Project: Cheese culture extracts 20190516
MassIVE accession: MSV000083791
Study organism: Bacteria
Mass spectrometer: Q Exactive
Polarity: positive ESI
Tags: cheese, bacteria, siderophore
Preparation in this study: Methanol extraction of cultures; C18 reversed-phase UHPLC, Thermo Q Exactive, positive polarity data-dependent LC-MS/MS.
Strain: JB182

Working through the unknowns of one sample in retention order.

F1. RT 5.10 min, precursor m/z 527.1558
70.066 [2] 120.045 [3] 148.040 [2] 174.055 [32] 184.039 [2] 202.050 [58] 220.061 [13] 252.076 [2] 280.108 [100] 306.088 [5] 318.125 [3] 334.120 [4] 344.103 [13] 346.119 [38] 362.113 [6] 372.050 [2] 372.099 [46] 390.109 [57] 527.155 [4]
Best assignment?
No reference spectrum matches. Candidate ion formulas, none certain: C28H23N4O7+ (score 0.27, explains 98%).

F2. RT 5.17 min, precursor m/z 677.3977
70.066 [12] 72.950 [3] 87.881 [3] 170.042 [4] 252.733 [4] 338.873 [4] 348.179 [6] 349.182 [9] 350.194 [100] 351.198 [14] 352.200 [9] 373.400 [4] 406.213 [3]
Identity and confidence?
Ion C34H58N2NaO10+, likely [2M+Na]+ of C17H29NO5; structure open. Likely class: Carboxylic acids and derivatives. This ion alone may not settle the call. Confidence 0.74.
Peaks: 70.066 C4H8N+; 348.179 C17H27NNaO5+; 350.194 C17H29NNaO5+

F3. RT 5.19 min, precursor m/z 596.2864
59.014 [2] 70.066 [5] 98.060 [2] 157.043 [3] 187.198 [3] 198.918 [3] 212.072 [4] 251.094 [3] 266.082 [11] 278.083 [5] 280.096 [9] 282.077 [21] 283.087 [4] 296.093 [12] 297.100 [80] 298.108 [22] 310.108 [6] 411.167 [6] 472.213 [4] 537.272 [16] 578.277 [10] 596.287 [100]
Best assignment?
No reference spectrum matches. Candidate ion formulas, none certain: C28H47NNaO9S+ (score 0.80, explains 92%). Top candidate: [M+Na]+ of C28H47NO9S. Under C28H47NNaO9S+: peaks explained: 578.277 C28H45NNaO8S+, 297.100 C11H21O7S+, 296.093 C12H19NNaO4S+, 280.096 C17H14NO3+, 278.083 C12H17NNaO3S+, 212.072 C8H15NNaO2S+, 70.066 C4H8N+. Precursor loses H2O to 578.277.

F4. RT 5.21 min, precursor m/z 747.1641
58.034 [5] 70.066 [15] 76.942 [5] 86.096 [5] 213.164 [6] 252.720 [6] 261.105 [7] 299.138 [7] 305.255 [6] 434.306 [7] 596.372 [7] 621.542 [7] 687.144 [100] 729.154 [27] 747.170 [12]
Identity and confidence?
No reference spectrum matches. Candidate ion formulas, none certain: C30H36ClN2O18+ (score 0.09, explains 62%). Precursor loses H2O to 729.154, C2H4O2 to 687.144. Low-mass fragments fit 86.096 C5H12N+, 70.066 C4H8N+.

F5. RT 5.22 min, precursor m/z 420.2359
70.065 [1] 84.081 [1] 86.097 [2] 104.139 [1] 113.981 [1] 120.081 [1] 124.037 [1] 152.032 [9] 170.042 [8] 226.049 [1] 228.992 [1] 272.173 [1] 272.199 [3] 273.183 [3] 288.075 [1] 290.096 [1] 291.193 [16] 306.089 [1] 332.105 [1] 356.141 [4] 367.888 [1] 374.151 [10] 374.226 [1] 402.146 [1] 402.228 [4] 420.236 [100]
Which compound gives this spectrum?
Ion C21H35NNaO6+, likely [M+Na]+ of C21H35NO6; structure open. Confidence 0.76.
Peaks: 84.081 C5H10N+; 86.097 C5H12N+; 120.081 C8H10N+; 124.037 C4H7NNaO2+; 152.032 C5H7NNaO3+; 170.042 C5H9NNaO4+; 272.199 C16H27NNaO+ (C5H8O5 lost); 273.183 C16H26NaO2+ (C5H9NO4 lost); 291.193 C16H28NaO3+ (C5H7NO3 lost); 420.236 C21H35NNaO6+ precursor

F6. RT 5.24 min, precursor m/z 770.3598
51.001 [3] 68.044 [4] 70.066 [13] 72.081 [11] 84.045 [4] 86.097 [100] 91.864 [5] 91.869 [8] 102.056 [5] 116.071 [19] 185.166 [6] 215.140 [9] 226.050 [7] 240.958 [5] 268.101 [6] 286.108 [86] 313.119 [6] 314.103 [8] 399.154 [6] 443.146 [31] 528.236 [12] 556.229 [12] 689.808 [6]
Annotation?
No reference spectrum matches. No formula scored well. Low-mass fragments fit 116.071 C5H10NO2+, 86.097 C5H12N+, 72.081 C4H10N+, 70.066 C4H8N+. Possible markers: 86.097 (leucine or isoleucine immonium).

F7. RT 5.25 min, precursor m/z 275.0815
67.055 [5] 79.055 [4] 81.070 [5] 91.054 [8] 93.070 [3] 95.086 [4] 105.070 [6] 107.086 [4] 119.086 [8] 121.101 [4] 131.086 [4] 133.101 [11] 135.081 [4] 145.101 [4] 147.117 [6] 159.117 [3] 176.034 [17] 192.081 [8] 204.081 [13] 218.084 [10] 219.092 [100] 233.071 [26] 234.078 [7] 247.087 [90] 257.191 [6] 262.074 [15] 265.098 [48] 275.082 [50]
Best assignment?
Best ion formula, uncertain: C17H11N2O2+. Confidence 0.73.
Peaks: 192.081 C14H10N+ (C3HNO2 lost); 204.081 C15H10N+ (C2HNO2 lost); 219.092 C15H11N2+ (C2O2 lost); 233.071 C15H9N2O+ (C2H2O lost); 247.087 C16H11N2O+ (CO lost); 262.074 C16H10N2O2+•; 275.082 C17H11N2O2+ precursor

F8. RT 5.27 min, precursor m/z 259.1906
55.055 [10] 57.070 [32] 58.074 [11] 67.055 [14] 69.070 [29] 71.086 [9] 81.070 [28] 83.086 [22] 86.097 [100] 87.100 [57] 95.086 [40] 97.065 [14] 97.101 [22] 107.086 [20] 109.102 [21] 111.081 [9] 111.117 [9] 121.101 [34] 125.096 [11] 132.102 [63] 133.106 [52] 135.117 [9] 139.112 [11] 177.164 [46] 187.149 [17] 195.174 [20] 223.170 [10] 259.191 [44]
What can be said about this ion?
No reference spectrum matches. No formula scored well. Precursor loses 2 H2O to 223.170, CH2O2 + H2O to 195.174. Low-mass fragments fit 139.112 C9H15O+, 125.096 C8H13O+, 111.117 C8H15+, 111.081 C7H11O+, 109.102 C8H13+, 97.101 C7H13+, 97.065 C6H9O+, 95.086 C7H11+, 86.097 C5H12N+, 83.086 C6H11+, 81.070 C6H9+, 71.086 C5H11+, 69.070 C5H9+, 67.055 C5H7+, 57.070 C4H9+, 55.055 C4H7+. Possible markers: 86.097 (leucine or isoleucine immonium).

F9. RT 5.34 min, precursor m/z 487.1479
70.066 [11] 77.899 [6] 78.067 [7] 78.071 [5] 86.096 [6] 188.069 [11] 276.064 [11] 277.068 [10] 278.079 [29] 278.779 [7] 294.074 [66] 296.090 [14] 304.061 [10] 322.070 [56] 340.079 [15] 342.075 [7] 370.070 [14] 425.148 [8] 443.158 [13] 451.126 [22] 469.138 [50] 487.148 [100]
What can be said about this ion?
Ion C25H24N2NaO7+, likely [M+Na]+ of C25H24N2O7; structure open. This ion alone may not settle the call. Confidence 0.81.
Peaks: 70.066 C4H8N+; 86.096 C5H12N+; 188.069 C9H11NNaO2+; 276.064 C15H11NNaO3+; 277.068 C12H14NaO6+; 278.079 C15H13NNaO3+; 294.074 C15H13NNaO4+ (C10H11NO3 lost); 296.090 C15H15NNaO4+ (C10H9NO3 lost); 304.061 C18H10NO4+ (C7H14NNaO3 lost); 340.079 C16H15NNaO6+ (C9H9NO lost); 342.075 C21H12NO4+ (C4H12NNaO3 lost); 425.148 C24H22N2NaO4+ (CH2O3 lost); 443.158 C24H24N2NaO5+ (CO2 lost); 469.138 C25H22N2NaO6+ (H2O lost); 487.148 C25H24N2NaO7+ precursor

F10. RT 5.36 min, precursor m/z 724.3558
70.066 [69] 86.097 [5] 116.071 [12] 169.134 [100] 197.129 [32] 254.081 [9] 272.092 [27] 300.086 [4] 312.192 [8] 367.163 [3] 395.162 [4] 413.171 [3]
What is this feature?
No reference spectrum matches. No formula scored well. Low-mass fragments fit 169.134 C9H17N2O+, 116.071 C5H10NO2+, 70.066 C4H8N+. Possible markers: 70.066 (proline immonium).

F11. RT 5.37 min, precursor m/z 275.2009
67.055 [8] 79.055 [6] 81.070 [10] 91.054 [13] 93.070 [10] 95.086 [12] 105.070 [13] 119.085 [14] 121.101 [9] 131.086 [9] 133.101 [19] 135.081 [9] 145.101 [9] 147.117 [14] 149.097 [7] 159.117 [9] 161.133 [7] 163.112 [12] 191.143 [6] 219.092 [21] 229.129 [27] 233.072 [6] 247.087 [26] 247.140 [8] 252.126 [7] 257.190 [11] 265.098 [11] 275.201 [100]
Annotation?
The ion is C18H27O2+. Confidence 1.00.
Peaks: 67.055 C5H7+; 79.055 C6H7+ (C12H20O2 lost); 81.070 C6H9+ (C12H18O2 lost); 91.054 C7H7+ (C11H20O2 lost); 93.070 C7H9+ (C11H18O2 lost); 95.086 C7H11+ (C11H16O2 lost); 105.070 C8H9+ (C10H18O2 lost); 119.085 C9H11+ (C9H16O2 lost); 121.101 C9H13+ (C9H14O2 lost); 131.086 C10H11+ (C8H16O2 lost); 133.101 C10H13+ (C8H14O2 lost); 135.081 C9H11O+ (C9H16O lost); 145.101 C11H13+ (C7H14O2 lost); 147.117 C11H15+ (C7H12O2 lost); 149.097 C10H13O+ (C8H14O lost); 159.117 C12H15+ (C6H12O2 lost); 161.133 C12H17+ (C6H10O2 lost); 163.112 C11H15O+ (C7H12O lost); 191.143 C13H19O+ (C5H8O lost); 257.190 C18H25O+ (H2O lost); 275.201 C18H27O2+ precursor

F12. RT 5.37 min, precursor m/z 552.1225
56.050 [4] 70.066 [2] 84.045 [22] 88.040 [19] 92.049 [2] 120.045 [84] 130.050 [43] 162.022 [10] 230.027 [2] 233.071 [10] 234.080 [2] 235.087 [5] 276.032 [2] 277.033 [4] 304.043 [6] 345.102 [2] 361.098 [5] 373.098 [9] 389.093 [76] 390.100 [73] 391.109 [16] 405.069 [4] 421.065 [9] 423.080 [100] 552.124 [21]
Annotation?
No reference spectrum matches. No formula scored well. Precursor loses C5H7NO3 to 423.080. Low-mass fragments fit 130.050 C5H8NO3+, 88.040 C3H6NO2+, 84.045 C4H6NO+. Possible markers: 84.045 (glutamate or glutamine fragment).

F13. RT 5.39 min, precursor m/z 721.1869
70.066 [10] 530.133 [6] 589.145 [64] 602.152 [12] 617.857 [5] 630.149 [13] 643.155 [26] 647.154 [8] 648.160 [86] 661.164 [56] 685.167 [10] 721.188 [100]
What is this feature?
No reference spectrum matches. No formula scored well. Precursor loses 2 H2O to 685.167, C5H8O4 to 589.145. Low-mass fragments fit 70.066 C4H8N+.

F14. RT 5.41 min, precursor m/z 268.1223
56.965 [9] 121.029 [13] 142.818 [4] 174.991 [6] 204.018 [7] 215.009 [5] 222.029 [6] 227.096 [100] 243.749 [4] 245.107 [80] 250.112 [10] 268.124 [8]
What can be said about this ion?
Likely metal adduct ion. Confidence 0.55.

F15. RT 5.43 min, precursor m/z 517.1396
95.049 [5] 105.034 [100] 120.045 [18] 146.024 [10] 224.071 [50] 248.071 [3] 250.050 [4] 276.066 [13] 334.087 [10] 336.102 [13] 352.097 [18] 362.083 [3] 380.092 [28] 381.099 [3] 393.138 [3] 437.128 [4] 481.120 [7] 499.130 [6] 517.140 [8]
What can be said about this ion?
Best ion formula, uncertain: C31H21N2O6+. Confidence 0.75.
Peaks: 95.049 C6H7O+; 105.034 C7H5O+; 120.045 C7H6NO+; 224.071 C14H10NO2+; 250.050 C15H8NO3+; 276.066 C17H10NO3+; 334.087 C23H12NO2+ (C8H9NO4 lost); 336.102 C23H14NO2+ (C8H7NO4 lost); 352.097 C23H14NO3+ (C8H7NO3 lost); 380.092 C24H14NO4+ (C7H7NO2 lost); 481.120 C31H17N2O4+ (2 H2O lost); 499.130 C31H19N2O5+ (H2O lost); 517.140 C31H21N2O6+ precursor
